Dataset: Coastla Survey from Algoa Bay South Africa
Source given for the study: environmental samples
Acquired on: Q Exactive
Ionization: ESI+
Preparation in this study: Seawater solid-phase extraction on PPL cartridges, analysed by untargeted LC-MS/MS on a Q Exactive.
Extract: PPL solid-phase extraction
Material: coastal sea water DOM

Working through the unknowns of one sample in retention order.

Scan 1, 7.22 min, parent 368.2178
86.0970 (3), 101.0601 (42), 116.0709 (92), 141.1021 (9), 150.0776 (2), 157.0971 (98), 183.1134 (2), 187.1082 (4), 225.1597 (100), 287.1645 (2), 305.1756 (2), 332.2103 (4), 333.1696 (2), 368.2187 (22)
Formula candidates: C18H30N3O5+, score 0.63. If right, neutral C18H29N3O5, [M+H]+. Under C18H30N3O5+: fragments: 225.1597 C12H21N2O2+, 157.0971 C7H13N2O2+, 141.1021 C7H13N2O+, 116.0709 C5H10NO2+, 101.0601 C5H9O2+.

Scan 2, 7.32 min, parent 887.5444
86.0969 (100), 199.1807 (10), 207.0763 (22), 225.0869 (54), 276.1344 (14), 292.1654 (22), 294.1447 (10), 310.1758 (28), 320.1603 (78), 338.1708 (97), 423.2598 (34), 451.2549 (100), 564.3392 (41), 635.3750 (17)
Small ions: 86.0969 C5H12N+. Commonly read as 86.0969 (leucine or isoleucine immonium), though other structures fit.

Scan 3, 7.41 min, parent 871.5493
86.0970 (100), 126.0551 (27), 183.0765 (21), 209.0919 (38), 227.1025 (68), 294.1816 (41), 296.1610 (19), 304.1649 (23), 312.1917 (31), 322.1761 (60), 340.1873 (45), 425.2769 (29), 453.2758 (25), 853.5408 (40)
Precursor loses H2O to 853.5408. Small ions: 126.0551 C6H8NO2+, 86.0970 C5H12N+. Commonly read as 86.0970 (leucine or isoleucine immonium), though other structures fit.

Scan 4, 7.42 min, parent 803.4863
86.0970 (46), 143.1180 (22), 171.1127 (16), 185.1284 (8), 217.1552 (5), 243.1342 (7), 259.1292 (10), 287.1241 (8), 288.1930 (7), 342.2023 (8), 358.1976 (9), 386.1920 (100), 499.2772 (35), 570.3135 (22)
Small ions: 143.1180 C7H15N2O+, 86.0970 C5H12N+. Commonly read as 86.0970 (leucine or isoleucine immonium), though other structures fit.

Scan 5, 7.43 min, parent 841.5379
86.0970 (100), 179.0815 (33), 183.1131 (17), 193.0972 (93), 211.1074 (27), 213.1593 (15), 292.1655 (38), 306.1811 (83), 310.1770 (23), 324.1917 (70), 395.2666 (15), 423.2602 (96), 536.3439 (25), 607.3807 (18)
Small ions: 86.0970 C5H12N+. Commonly read as 86.0970 (leucine or isoleucine immonium), though other structures fit.

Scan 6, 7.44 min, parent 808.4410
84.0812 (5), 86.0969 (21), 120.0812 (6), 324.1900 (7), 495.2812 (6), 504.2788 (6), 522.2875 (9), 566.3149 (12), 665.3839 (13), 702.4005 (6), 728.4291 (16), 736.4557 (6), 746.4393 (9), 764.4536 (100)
Precursor loses CO2 to 764.4536. Small ions: 120.0812 C8H10N+, 86.0969 C5H12N+, 84.0812 C5H10N+. Commonly read as 86.0969 (leucine or isoleucine immonium), though other structures fit.

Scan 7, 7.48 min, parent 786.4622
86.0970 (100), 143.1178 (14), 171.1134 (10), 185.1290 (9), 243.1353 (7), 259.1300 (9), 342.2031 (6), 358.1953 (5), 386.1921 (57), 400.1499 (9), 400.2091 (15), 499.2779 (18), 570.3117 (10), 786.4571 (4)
Small ions: 171.1134 C8H15N2O2+, 143.1178 C7H15N2O+, 86.0970 C5H12N+. Commonly read as 86.0970 (leucine or isoleucine immonium), though other structures fit.

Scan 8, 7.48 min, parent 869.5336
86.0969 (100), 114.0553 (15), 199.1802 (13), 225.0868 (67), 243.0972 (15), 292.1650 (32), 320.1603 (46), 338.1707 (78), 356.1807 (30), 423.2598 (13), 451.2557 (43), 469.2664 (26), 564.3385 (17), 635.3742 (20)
Small ions: 114.0553 C5H8NO2+, 86.0969 C5H12N+. Commonly read as 86.0969 (leucine or isoleucine immonium), though other structures fit.
